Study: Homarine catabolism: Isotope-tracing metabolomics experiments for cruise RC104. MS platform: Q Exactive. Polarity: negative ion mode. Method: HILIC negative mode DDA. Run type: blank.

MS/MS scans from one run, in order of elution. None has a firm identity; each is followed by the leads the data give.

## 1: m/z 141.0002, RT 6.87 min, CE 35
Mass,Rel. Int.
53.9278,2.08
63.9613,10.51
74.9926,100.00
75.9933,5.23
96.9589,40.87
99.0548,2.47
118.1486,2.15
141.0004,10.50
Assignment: Reads as inorganic or metal-containing ion. A better scan would help confirm this. Estimated probability 0.78. The spectrum may be mixed.

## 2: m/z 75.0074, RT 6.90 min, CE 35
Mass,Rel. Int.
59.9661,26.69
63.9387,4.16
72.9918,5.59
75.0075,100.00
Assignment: Reads as inorganic or metal-containing ion. A better scan would help confirm this. Estimated probability 0.78. The spectrum may be mixed.

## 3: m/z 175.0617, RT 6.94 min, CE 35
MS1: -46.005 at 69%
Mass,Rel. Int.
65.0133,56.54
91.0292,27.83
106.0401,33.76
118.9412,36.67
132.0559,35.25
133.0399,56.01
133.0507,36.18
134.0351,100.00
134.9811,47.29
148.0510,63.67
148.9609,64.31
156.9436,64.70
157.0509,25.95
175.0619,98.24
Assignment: Best ion formula, uncertain: C7H11O5-. Much of the strong signal is not assigned to this ion.

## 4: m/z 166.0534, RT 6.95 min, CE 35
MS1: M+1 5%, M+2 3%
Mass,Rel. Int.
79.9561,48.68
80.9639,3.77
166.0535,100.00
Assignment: Reads as inorganic or metal-containing ion. A better scan would help confirm this. Estimated probability 0.78.

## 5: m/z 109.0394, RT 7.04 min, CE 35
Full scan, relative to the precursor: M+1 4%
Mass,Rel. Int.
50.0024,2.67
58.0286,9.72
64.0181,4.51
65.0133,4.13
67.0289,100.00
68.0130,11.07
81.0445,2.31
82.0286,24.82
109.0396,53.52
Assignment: Losses from the precursor: HCN to 82.0286, C2H2O to 67.0289. Formula: undetermined. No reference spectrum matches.

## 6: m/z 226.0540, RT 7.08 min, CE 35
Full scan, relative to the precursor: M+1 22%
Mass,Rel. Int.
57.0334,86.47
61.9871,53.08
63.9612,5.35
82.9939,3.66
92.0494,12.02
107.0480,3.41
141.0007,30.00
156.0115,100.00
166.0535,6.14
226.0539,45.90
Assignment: Best ion formula, uncertain: C10H12NO3S-.

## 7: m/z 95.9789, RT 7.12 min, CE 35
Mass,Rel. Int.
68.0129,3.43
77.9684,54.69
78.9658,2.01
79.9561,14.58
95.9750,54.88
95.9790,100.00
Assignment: Reads as inorganic or metal-containing ion. Estimated probability 0.80. The spectrum may be mixed.

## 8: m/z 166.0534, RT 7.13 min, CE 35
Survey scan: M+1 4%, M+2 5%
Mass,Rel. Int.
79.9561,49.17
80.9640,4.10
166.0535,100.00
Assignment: Reads as inorganic or metal-containing ion. A better scan would help confirm this. Estimated probability 0.78.

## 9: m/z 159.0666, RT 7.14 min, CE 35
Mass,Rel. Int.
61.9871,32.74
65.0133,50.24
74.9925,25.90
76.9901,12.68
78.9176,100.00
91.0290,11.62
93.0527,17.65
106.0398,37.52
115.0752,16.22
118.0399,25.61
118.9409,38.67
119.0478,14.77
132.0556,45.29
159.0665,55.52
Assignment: Best ion formula, uncertain: C7H11O4-. A better scan would help confirm this. Much of the strong signal is not assigned to this ion.

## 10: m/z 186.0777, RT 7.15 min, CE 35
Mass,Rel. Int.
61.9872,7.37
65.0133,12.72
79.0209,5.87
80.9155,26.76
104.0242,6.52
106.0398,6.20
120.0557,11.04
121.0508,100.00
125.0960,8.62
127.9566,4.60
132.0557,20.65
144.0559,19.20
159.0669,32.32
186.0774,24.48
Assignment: Best ion formula, uncertain: C9H8N5-. A better scan would help confirm this.

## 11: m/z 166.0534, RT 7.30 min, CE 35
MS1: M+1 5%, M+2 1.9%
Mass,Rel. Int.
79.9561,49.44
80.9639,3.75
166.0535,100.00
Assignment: Reads as inorganic or metal-containing ion. A better scan would help confirm this. Estimated probability 0.78.

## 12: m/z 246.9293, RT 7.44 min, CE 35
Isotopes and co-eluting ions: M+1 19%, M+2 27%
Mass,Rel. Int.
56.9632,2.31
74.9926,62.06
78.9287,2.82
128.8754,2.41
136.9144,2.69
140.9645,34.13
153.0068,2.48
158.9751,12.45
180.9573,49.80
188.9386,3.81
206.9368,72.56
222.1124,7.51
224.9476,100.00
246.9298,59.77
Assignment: Reads as inorganic or metal-containing ion. Estimated probability 0.80.

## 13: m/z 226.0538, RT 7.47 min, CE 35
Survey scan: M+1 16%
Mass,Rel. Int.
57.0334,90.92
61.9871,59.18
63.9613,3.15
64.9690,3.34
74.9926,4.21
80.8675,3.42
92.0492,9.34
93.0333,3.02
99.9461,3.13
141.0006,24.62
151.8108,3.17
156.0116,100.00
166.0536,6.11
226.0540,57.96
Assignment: Best ion formula, uncertain: C10H12NO3S-. This spectrum alone may not be enough to confirm it.

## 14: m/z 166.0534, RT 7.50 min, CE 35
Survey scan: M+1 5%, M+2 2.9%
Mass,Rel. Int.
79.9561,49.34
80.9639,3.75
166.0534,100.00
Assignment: Reads as inorganic or metal-containing ion. A better scan would help confirm this. Estimated probability 0.78.

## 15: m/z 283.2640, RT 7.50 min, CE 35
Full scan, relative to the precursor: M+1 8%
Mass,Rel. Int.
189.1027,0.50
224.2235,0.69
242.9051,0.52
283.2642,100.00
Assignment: Composition C18H35O2-; not identified further.
